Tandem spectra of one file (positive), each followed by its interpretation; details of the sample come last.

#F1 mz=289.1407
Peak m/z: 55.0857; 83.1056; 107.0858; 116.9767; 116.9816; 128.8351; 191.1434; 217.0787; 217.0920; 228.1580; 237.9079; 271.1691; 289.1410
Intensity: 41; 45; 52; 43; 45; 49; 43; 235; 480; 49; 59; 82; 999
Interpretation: Ion formula C15H22NaO4+; adduct and structure open. Another ion of the same compound would help confirm this. RT = 6.4 min

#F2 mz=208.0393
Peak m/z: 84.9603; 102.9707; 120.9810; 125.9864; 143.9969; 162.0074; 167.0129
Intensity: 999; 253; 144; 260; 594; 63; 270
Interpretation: Likely calcium adduct ion: CaC7H10N3O2+. RT = 6.5 min

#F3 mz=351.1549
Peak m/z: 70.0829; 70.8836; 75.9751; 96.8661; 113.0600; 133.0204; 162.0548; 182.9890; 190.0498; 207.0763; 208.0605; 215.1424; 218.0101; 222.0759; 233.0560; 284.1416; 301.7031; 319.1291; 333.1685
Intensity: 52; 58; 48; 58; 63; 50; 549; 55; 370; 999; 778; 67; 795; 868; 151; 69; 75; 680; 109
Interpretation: Best ion formula, uncertain: C17H23N2O6+. RT = 6.5 min.
Fragment ions: 319.1291: C16H19N2O5+ loss of CH4O; 233.0560: C11H9N2O4+ loss of C6H14O2; 222.0759: C11H12NO4+ loss of C6H11NO2; 215.1424: C15H19O+ loss of C2H4N2O5; 208.0605: C10H10NO4+ loss of C7H13NO2; 207.0763: C10H11N2O3+ loss of C7H12O3; 190.0498: C10H8NO3+ loss of C7H15NO3; 162.0548: C9H8NO2+ loss of C8H15NO4; 113.0600: C6H9O2+

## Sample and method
Source given for the study: environmental samples
Method: laboratory 8
Material: algae extract
Extract: PPL solid-phase extraction
Study: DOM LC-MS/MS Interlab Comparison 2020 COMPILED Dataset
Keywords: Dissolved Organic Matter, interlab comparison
